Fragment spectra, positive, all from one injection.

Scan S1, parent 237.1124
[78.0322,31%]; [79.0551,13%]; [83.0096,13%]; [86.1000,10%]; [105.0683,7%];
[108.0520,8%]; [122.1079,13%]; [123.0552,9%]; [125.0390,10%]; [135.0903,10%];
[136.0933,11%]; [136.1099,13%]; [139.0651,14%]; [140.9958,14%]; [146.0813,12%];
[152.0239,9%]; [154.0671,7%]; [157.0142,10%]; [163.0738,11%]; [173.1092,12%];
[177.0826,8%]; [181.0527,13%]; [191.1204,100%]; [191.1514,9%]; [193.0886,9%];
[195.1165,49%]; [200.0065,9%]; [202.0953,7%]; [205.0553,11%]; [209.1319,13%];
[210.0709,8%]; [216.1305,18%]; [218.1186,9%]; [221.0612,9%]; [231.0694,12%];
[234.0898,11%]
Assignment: Small ions: 79.0551 C6H7+. Retention time: 3.1 min.

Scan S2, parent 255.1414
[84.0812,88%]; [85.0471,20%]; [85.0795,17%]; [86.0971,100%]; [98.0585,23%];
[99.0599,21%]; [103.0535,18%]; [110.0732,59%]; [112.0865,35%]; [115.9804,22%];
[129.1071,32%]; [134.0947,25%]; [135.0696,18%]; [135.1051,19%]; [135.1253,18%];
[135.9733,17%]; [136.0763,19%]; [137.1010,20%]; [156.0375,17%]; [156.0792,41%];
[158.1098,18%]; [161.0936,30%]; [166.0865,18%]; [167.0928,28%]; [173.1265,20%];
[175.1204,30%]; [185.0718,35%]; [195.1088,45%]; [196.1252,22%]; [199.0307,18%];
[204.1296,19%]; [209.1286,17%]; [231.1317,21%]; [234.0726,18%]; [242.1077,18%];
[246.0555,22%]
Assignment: Small ions: 112.0865 C5H10N3+, 84.0812 C5H10N+. Often a marker: 84.0812 (lysine or pipecolate immonium); isomers are possible. Retention time: 1.6 min.

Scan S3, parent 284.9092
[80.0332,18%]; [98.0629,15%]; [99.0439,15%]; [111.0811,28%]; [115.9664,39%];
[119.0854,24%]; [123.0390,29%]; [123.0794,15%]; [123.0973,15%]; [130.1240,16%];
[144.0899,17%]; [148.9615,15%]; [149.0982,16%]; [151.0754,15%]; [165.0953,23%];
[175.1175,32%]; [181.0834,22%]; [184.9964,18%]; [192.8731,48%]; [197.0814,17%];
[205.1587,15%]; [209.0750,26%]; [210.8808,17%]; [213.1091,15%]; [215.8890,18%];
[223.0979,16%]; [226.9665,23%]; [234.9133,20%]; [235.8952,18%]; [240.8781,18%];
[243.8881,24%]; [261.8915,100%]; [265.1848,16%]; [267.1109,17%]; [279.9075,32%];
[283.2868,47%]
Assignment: Unassigned. Retention time: 9.0 min.

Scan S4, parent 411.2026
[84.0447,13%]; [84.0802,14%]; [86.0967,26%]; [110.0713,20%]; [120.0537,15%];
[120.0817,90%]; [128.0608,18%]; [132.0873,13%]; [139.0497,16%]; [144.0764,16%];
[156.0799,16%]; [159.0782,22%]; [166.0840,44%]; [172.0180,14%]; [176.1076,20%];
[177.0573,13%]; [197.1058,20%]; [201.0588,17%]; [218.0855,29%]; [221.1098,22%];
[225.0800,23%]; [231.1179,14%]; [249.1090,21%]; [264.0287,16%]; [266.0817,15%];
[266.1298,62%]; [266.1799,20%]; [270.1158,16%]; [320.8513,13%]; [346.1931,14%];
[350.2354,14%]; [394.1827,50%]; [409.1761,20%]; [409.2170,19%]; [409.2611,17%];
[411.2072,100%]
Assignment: Small ions: 144.0764 C5H10N3O2+, 139.0497 C6H7N2O2+, 120.0817 C8H10N+, 86.0967 C5H12N+, 84.0802 C5H10N+, 84.0447 C4H6NO+. Often a marker: 120.0817 (phenylalanine immonium), 86.0967 (leucine or isoleucine immonium), 84.0802 (lysine or pipecolate immonium); isomers are possible. Retention time: 3.1 min.

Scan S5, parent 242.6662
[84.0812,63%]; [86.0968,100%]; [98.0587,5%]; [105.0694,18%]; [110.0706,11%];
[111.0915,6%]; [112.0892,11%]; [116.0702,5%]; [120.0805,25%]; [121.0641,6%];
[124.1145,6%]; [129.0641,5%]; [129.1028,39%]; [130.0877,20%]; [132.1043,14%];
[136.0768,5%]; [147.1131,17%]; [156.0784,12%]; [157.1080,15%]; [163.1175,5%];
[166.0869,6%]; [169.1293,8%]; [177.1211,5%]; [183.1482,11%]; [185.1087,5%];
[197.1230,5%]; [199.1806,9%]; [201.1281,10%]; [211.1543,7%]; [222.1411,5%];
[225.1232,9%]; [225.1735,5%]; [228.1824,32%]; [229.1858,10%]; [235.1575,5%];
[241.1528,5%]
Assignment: No annotation. Retention time: 2.4 min.

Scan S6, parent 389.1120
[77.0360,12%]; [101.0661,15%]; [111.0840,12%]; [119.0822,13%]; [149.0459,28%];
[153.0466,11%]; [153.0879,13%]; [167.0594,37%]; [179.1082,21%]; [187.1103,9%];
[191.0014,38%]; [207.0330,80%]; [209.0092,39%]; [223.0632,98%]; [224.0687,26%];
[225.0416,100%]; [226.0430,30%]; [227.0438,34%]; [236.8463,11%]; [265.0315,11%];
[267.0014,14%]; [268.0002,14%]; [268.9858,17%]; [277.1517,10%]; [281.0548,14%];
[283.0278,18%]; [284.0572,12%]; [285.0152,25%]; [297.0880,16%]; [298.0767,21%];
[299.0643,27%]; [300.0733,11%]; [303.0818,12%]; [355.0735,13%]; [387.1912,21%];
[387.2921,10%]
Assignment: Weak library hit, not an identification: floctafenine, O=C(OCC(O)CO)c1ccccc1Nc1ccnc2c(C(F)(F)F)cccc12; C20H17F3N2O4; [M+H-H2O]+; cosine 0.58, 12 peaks. Retention time: 6.4 min.

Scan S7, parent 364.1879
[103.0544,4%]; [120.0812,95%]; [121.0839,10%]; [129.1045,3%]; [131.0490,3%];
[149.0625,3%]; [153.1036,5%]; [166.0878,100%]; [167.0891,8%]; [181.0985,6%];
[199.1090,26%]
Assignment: C18H26N3O5+; most likely C18H25N3O5 as [M+H]+. No structure assigned. Estimated probability 0.97. Retention time: 0.7 min.
Annotated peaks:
  199.1090 = C9H15N2O3+
  181.0985 = C9H13N2O2+
  120.0812 = C8H10N+
  103.0544 = C8H7+

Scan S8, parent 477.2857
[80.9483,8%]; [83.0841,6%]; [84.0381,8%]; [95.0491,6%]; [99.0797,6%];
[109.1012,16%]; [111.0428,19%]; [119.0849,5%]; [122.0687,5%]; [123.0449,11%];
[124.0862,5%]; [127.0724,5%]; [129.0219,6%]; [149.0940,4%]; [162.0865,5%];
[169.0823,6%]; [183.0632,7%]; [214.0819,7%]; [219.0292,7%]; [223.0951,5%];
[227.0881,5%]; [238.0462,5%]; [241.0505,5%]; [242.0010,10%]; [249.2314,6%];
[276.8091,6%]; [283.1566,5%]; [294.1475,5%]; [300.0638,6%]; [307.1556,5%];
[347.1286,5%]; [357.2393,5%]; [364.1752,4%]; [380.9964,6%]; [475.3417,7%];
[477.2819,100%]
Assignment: Small ions: 123.0449 C7H7O2+, 109.1012 C8H13+. Retention time: 5.8 min.

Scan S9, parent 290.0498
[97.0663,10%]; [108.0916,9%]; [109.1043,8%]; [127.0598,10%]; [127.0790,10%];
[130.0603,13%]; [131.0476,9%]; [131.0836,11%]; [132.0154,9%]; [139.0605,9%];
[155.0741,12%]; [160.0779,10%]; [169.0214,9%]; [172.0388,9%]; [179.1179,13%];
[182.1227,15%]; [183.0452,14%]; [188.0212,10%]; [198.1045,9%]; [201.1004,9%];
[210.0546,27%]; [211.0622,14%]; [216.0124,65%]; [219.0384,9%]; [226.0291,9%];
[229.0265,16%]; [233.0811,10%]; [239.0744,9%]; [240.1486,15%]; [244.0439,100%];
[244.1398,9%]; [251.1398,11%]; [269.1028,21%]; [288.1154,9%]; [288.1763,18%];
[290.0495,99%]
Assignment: Best ion formula, uncertain: C14H12NO4S+. A better scan would help confirm this. Estimated probability 0.82. Retention time: 3.3 min.
Annotated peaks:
  290.0495 = precursor
  244.0439 = C13H10NO2S+
  216.0124 = C11H6NO2S+
  211.0622 = C13H9NO2+•
  210.0546 = C13H8NO2+
  183.0452 = C12H7O2+
  172.0388 = C10H6NO2+
  155.0741 = C11H9N+•

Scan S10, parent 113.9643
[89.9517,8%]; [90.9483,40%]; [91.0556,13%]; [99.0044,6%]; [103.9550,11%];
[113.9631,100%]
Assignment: Likely inorganic or metal-containing ion. Estimated probability 0.65. Retention time: 5.3 min.

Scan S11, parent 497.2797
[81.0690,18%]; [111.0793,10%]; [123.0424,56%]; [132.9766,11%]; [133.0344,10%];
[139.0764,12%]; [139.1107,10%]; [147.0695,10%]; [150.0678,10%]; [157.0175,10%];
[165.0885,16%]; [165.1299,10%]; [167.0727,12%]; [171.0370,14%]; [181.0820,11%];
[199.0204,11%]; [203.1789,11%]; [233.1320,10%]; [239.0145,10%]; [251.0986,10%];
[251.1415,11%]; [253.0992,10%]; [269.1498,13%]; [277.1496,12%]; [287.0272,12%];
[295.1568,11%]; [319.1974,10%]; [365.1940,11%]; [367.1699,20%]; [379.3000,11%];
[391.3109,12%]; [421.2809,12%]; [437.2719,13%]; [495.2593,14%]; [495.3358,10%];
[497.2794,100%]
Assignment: Best ion formula, uncertain: C28H43NaO4P+. Another ion of the same compound would help confirm this. Retention time: 6.5 min.

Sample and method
Source: Eggerthella lenta
Mass spectrometer: maXis
Study design: Thirty isolates of Eggerthella lenta and a few related species were grown for 72 h in ISP2 medium with 1% arginine under anaerobic conditions. Each isolate was analysed in triplicate by untargeted LC-MS, with blanks included. The design compares metabolite profiles across strains.
Preparation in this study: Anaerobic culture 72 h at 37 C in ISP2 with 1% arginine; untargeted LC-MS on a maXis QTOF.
Sample: medium: ISP2 with 1% arginine; setting: anaerobic, 37 C; time: 72 h; method: maXis; strain: 14A
Study: UCSF E lenta cultures of 30 isolates
